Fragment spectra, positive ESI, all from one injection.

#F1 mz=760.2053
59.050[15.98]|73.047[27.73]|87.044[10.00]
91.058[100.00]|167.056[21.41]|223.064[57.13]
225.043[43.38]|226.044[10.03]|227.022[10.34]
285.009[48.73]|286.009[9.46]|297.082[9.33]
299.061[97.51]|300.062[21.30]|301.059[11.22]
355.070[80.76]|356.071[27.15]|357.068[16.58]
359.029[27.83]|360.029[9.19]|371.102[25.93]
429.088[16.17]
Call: Likely siloxane background ion. Eluted at 5.9 min.

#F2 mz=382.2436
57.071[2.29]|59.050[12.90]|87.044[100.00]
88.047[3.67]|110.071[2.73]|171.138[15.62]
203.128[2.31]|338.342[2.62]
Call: Likely formula C17H32O8 ([M+NH4]+, ion C17H36NO8+). A better scan would help confirm this. Eluted at 6.0 min.

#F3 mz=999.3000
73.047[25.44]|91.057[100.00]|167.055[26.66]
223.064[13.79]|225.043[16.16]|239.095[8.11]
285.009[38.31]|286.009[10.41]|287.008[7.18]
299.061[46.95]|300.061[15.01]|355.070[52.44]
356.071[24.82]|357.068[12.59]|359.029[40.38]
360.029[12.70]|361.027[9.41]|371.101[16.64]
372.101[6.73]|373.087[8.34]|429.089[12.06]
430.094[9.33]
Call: Likely siloxane background ion. Eluted at 6.1 min.

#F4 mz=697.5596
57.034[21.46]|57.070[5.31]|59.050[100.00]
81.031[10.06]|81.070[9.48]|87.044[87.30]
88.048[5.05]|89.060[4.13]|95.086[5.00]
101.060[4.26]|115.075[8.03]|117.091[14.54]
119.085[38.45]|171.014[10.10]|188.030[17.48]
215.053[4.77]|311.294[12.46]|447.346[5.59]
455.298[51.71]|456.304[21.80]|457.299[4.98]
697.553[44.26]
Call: By mass alone: 119.085 C9H11+, 87.044 C4H7O2+, 81.070 C6H9+, 59.050 C3H7O+, 57.034 C3H5O+. Ranked ion formulas (unconfirmed): C39H78NaO8+ 0.19. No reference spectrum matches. Eluted at 5.9 min.

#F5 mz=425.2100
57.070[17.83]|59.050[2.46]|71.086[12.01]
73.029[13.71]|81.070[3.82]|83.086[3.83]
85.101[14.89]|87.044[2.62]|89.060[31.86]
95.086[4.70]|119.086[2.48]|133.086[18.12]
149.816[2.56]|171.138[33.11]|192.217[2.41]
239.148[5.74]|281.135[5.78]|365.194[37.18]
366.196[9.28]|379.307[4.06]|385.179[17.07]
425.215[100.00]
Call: By mass alone: 89.060 C4H9O2+, 85.101 C6H13+, 73.029 C3H5O2+, 71.086 C5H11+, 57.070 C4H9+. Commonly read as 89.060 (polyethylene glycol unit), though other structures fit. Ranked ion formulas (unconfirmed): C22H34O6P+ 0.29. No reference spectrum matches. Eluted at 5.8 min.

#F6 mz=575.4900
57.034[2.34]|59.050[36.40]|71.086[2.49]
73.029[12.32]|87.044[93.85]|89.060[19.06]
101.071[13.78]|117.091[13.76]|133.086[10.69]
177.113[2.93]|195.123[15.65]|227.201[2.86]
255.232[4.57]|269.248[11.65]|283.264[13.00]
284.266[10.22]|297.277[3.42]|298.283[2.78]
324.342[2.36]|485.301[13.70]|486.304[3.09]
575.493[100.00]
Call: Tentatively N-[2-(hexadecanoylamino)ethyl]hexadecanamide, CCCCCCCCCCCCCCCC(=O)NCCNC(=O)CCCCCCCCCCCCCCC or a related isomer (C34H68N2O2, [M+K]+). Class: Fatty Acyls. This ion alone may not settle the call. Eluted at 6.2 min.

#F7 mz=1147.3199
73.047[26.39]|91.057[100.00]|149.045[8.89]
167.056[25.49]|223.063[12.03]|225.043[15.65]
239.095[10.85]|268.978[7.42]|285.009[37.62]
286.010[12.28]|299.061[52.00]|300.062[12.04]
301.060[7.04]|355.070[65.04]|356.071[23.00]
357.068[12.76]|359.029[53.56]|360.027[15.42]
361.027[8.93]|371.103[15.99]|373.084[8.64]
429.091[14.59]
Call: Likely siloxane background ion. Eluted at 6.0 min.

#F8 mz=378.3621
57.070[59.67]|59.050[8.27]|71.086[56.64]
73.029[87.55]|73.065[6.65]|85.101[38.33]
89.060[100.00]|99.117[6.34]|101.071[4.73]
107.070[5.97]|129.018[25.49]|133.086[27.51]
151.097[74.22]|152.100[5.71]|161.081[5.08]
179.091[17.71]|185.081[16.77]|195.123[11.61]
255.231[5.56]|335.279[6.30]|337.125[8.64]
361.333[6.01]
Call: By mass alone: 89.060 C4H9O2+, 85.101 C6H13+, 73.029 C3H5O2+, 71.086 C5H11+, 57.070 C4H9+. Commonly read as 89.060 (polyethylene glycol unit), though other structures fit. Formula: undetermined. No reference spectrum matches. Eluted at 5.8 min.

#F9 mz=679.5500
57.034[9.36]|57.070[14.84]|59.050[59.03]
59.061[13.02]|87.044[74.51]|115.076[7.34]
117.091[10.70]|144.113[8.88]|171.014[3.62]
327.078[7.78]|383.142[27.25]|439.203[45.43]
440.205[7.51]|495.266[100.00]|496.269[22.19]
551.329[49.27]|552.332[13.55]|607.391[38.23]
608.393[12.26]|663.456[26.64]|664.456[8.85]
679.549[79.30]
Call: By mass alone: 87.044 C4H7O2+, 59.061 C2H7N2+, 59.050 C3H7O+, 57.070 C4H9+, 57.034 C3H5O+. Formula: undetermined. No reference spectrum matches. Eluted at 6.2 min.

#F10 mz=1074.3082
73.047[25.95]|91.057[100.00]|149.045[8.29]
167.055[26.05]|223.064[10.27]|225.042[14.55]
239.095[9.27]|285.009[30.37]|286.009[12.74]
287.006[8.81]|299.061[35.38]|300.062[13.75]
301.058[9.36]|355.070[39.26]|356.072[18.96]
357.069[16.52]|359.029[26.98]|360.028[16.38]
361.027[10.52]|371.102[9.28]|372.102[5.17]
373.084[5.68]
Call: Likely siloxane background ion. Eluted at 5.8 min.

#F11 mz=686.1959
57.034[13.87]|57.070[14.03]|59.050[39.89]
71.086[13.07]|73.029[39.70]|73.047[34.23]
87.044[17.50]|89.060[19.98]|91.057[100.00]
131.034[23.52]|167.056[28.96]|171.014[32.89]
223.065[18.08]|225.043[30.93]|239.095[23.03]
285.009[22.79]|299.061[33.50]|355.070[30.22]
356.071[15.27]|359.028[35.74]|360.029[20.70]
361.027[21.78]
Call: Likely siloxane background ion. Eluted at 5.8 min.

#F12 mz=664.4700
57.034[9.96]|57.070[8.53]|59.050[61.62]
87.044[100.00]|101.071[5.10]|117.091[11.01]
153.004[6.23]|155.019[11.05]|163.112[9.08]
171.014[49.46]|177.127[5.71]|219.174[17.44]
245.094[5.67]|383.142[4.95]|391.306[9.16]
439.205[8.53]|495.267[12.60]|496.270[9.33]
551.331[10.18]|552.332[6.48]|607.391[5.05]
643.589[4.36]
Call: By mass alone: 101.071 C4H9N2O+, 87.044 C4H7O2+, 59.050 C3H7O+, 57.070 C4H9+, 57.034 C3H5O+. Formula: undetermined. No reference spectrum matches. Eluted at 6.2 min.

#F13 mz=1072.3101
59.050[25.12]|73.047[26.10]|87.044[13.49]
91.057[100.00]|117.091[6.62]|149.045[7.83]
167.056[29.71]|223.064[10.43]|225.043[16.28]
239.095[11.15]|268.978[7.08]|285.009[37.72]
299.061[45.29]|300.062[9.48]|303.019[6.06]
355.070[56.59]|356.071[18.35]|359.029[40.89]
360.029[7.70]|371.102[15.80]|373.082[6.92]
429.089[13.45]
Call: Likely siloxane background ion. Eluted at 6.1 min.

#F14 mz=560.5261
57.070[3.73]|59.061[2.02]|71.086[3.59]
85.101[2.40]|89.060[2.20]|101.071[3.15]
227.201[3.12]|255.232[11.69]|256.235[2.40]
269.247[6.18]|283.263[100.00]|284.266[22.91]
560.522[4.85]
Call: Tentative composition C33H70NO5+. Eluted at 5.9 min.

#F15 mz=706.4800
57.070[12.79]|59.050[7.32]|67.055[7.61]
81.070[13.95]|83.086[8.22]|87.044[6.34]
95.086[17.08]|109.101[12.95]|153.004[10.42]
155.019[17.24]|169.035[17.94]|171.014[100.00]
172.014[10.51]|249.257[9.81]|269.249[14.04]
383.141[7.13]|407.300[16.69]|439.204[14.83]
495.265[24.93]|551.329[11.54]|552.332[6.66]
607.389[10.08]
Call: By mass alone: 109.101 C8H13+, 95.086 C7H11+, 83.086 C6H11+, 81.070 C6H9+, 57.070 C4H9+. Formula: undetermined. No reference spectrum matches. Eluted at 6.1 min.

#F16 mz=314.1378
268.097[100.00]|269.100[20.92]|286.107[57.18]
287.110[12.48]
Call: Neutral losses: C2H4 to 286.107, C2H6O to 268.097. Likely Coumarin 314, CCOC(=O)c1cc2cc3c4c(c2oc1=O)CCCN4CCC3 (C18H19NO4, [M+H]+). Class: Coumarins and derivatives. Eluted at 5.9 min.
Ranked candidates for C18H19NO4 [M+H]+: Coumarin 314, CCOC(=O)c1cc2cc3c4c(c2oc1=O)CCCN4CCC3 0.87; none of these 0.13

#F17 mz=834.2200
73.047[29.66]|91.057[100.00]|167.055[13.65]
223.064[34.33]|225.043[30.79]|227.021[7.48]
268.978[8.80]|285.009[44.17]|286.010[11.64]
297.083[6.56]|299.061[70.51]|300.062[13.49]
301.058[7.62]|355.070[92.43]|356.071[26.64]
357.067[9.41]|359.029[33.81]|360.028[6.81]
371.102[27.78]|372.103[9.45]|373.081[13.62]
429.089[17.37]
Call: Likely siloxane background ion. Eluted at 6.0 min.

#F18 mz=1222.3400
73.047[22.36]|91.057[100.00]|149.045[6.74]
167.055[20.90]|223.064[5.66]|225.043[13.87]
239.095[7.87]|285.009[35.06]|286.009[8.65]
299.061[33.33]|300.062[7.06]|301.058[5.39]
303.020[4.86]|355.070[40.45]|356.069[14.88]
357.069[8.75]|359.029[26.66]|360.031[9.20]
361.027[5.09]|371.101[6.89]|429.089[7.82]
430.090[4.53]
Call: Likely siloxane background ion. Eluted at 6.0 min.

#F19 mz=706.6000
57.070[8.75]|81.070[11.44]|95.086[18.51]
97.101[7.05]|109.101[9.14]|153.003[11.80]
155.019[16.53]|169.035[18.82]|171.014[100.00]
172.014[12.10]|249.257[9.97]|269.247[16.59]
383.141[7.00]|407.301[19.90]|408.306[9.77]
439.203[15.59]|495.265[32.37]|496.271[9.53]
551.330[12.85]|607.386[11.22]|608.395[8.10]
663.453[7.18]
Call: By mass alone: 109.101 C8H13+, 97.101 C7H13+, 95.086 C7H11+, 81.070 C6H9+, 57.070 C4H9+. Formula: undetermined. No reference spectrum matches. Eluted at 6.1 min.

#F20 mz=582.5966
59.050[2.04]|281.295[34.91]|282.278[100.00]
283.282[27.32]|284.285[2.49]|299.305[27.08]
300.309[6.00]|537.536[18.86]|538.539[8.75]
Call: Likely N-[2-(hexadecanoylamino)ethyl]octadecanamide, CCCCCCCCCCCCCCCCCC(=O)NCCNC(=O)CCCCCCCCCCCCCCC or a close isomer (C36H72N2O2, [M+NH4]+). Eluted at 6.2 min.
Ranked candidates for C36H72N2O2 [M+NH4]+: N-[2-(hexadecanoylamino)ethyl]octadecanamide, CCCCCCCCCCCCCCCCCC(=O)NCCNC(=O)CCCCCCCCCCCCCCC 0.71; none of these 0.29

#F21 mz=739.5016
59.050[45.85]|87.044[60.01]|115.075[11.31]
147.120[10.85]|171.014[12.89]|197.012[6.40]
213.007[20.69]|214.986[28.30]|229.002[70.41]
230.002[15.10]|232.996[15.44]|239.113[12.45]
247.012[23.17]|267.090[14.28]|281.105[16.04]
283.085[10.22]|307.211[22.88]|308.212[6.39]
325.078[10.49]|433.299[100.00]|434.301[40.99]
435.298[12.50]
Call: By mass alone: 87.044 C4H7O2+, 59.050 C3H7O+. Ranked ion formulas (unconfirmed): C40H72N2O8P+ 0.09. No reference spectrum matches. Eluted at 6.0 min.

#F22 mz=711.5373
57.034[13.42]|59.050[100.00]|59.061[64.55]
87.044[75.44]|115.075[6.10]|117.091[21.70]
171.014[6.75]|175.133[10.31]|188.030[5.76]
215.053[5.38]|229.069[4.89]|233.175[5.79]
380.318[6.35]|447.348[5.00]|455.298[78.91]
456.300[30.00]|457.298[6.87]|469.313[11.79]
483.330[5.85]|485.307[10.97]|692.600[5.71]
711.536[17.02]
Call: By mass alone: 87.044 C4H7O2+, 59.061 C2H7N2+, 59.050 C3H7O+, 57.034 C3H5O+. Formula: undetermined. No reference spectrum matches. Eluted at 6.1 min.

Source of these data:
Instrument: Q Exactive
Preparation in this study: Thermo Vanquish UHPLC coupled to Q Exactive, data-dependent acquisition, positive ionisation mode.
Method: Q Exactive, Vanquish, DDA, positive mode
Material: standard mix
Run type: standard
Title: cyclic peptide 94NPD2 - positive mode
Tags: gnps
Accession: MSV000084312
